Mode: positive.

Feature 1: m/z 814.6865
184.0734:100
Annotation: A weak lead: SM 42:2;O2, C47H93N2O6P, [M+H]+. What was isolated is the M+1 isotope of that ion.

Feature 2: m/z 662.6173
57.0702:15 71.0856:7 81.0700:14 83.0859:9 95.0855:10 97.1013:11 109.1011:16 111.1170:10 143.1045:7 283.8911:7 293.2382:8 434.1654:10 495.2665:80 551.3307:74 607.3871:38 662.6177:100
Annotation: Low-mass fragments fit 111.1170 C8H15+, 109.1011 C8H13+, 97.1013 C7H13+, 95.0855 C7H11+, 83.0859 C6H11+, 81.0700 C6H9+, 71.0856 C5H11+, 57.0702 C4H9+. No confident formula. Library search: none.

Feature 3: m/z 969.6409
75.0922:8 283.0192:100[C6H13NaO9P+] 433.9080:9 466.0708:8 586.8014:13 741.6453:9
Annotation: Probably PI 42:2, C51H95O13P, as [M+Na]+.

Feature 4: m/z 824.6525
184.0735:100[C5H15NO4P+]
Annotation: Ion C48H91NO7P+, likely [M+H]+ of C48H90NO7P; structure open. Class: Glycerophospholipids.

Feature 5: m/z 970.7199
78.0894:9 92.8784:9 189.9798:9 195.8729:11 262.2528:100[C18H32N+] 298.8888:11 359.0972:11[C15H19O10+] 391.3605:9 530.7667:9 628.5986:44 646.6106:10[C42H80NO3+] 700.0014:11 736.4133:13 774.5424:72
Annotation: Probably Hex2Cer 42:3;O2, C54H99NO13, as [M+H]+.

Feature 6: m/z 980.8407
116.9532:18 135.1168:16[C10H15+] 275.2610:18[C19H33N+•] 307.2984:39[C21H39O+] 339.2879:27[C21H39O3+] 392.2917:25[C20H43NO4P+] 409.9297:20 589.5559:33[C39H73O3+] 642.5557:100[C42H74O4+•] 765.9105:23
Annotation: Probably PE O-54:3, C59H114NO7P, as [M+H]+.

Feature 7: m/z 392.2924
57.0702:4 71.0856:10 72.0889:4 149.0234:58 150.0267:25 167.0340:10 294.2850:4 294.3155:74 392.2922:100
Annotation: Ion formula C20H43NO4P+; adduct and structure open. May be an in-source fragment.

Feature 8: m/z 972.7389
106.9048:13 262.2530:100[C18H32N+] 264.2684:55[C18H34N+] 569.7584:16 630.6158:65[C42H80NO2+] 648.6342:16 766.9029:16
Annotation: A weak lead: Hex2Cer 42:2;O2, C54H101NO13, [M+H]+.

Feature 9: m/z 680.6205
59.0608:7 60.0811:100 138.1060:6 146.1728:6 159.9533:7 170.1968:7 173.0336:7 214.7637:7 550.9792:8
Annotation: Low-mass fragments fit 60.0811 C3H10N+, 59.0608 C2H7N2+. No confident formula. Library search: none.

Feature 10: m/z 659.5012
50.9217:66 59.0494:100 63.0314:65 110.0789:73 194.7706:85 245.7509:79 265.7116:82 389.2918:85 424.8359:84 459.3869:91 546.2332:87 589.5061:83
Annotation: Ion formula C39H72KO5+; adduct and structure open. This ion alone may not settle the call. Some main peaks are unassigned, so the spectrum may be mixed.

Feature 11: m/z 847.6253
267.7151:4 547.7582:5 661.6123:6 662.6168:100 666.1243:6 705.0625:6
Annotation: Ion formula probably C46H89NO10P+. What was isolated is the M+1 isotope of that ion.

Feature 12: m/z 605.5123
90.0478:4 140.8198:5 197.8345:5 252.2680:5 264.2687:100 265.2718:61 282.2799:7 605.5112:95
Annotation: Ion formula C36H70NaO5+; adduct and structure open. This ion alone may not settle the call. Some main peaks are unassigned, so the spectrum may be mixed.

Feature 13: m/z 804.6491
184.0733:100[C5H15NO4P+]
Annotation: Probably PC 37:0, C45H90NO8P, as [M+H]+.

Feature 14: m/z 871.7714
66.0191:5 88.1121:100[C5H14N+] 184.0731:11[C9H12O4+•] 264.2686:25[C18H34N+] 329.0013:6 426.8446:6 433.3914:6 455.8885:6 470.4909:7 656.6923:6 687.6265:22[C40H83N2O6+] 731.5970:6
Annotation: Probably HexCer 45:1;O2, C51H99NO8, as [M+NH4]+.

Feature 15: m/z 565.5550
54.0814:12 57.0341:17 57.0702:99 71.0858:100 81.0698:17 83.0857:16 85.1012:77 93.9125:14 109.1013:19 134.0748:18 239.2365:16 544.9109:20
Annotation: Candidate ion formulas, none certain: C37H73O3+, score 0.85. The first would be C37H72O3 as [M+H]+. If C37H73O3+: fragment formulas: 239.2365 C16H31O+, 109.1013 C8H13+, 85.1012 C6H13+, 83.0857 C6H11+, 81.0698 C6H9+, 71.0858 C5H11+, 57.0702 C4H9+, 57.0341 C3H5O+. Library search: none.

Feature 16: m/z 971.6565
179.0994:5 185.2282:5 237.8985:6 283.0191:100[C6H13NaO9P+] 327.2935:6 515.7067:7 689.6425:9
Annotation: Probably PI 42:1, C51H97O13P, as [M+Na]+.

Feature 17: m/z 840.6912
64.9872:12[HO4+] 87.9763:14 162.9945:16 163.0098:13 184.0740:23[C9H12O4+•] 264.2685:100[C18H34N+] 287.3047:16 299.7798:13 360.8411:15 366.6957:14 642.6124:64[C47H78+•]
Annotation: Ion C49H94NO9+, likely [M+H-H2O]+ of C49H95NO10; structure open.

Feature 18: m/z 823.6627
75.9051:7 86.0967:10[C5H12N+] 146.9823:7[C2H5NaO4P+] 149.1795:7 165.2091:6 264.2691:12[C18H34N+] 265.2719:8 405.9803:8 461.2018:8 576.2009:7 640.6017:96 648.2467:7 764.5908:100[C43H84NNaO6P+] 823.6635:31[C46H93N2NaO6P+ (precursor)]
Annotation: Ion C46H93N2NaO6P+, likely [M+Na]+ of C46H93N2O6P; structure open. Class: Sphingolipids.

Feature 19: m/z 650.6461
60.0448:5[C2H6NO+] 266.2852:7[C18H36N+] 284.2955:27[C18H38NO+] 302.3054:5[C18H40NO2+] 632.6348:100[C42H82NO2+] 650.6433:7[C42H84NO3+ (precursor)]
Annotation: A weak lead: Cer 42:1;O2, C42H83NO3, [M+H]+.

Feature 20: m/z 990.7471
135.1365:6 178.1765:7 221.1004:6 264.2684:100[C18H34N+] 362.9253:7 435.7133:8 541.8260:7 574.9285:6 618.6168:12[C41H80NO2+] 630.6166:73[C42H80NO2+] 648.6269:45[C42H82NO3+] 974.9699:7
Annotation: Ion formula probably C54H104NO14+. This ion alone may not settle the call.

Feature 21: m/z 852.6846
184.0733:100[C5H15NO4P+]
Annotation: Probably PC O-42:4, C50H94NO7P, as [M+H]+.

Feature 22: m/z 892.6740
69.0844:15 69.9625:15 146.9814:76[C2H5NaO4P+] 210.0036:21 230.8224:18 494.4969:21 687.6281:23 709.6074:100 753.5479:19 780.0261:22 833.5995:30 865.3604:20 892.6705:36[C50H96NNaO8P+ (precursor)]
Annotation: Probably PC 42:2, C50H96NO8P, as [M+Na]+. This ion alone may not settle the call.

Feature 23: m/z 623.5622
59.0496:17[C3H7O+] 89.9140:14 127.1390:17 146.8253:13 159.0506:16 214.0554:14 339.2885:100[C21H39O3+] 341.3044:68[C21H41O3+] 432.7609:14 433.0415:15 605.5485:29[C39H73O4+]
Annotation: Ion formula probably C39H75O5+.

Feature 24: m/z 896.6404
184.0733:100[C5H15NO4P+] 207.9981:11
Annotation: Ion formula probably C50H91NO10P+. Class: Glycerophospholipids.

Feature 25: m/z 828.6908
184.0733:13[C9H12O4+•] 252.2679:15[C17H34N+] 264.2685:100[C18H34N+] 282.2793:8[C18H36NO+] 384.3832:5[C24H50NO2+] 618.6199:10[C41H80NO2+] 630.6187:41[C42H80NO2+] 632.6286:6 648.6312:16[C42H82NO3+]
Annotation: Ion formula probably C48H94NO9+.

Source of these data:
Source: Homo sapiens
MS platform: Thermo Q Exactive Orbitrap
Strain: 22Rv1
Genotype: THEM6 knockout 1 (CRISPR)
Material: prostate cancer cells
Extract: butanol-methanol 1:1
Sample: chromatography: Reversed phase; Acquity CSH C18 (100 x 2.1mm, 1.7um); condition: 22rv1_T6_KO1
Data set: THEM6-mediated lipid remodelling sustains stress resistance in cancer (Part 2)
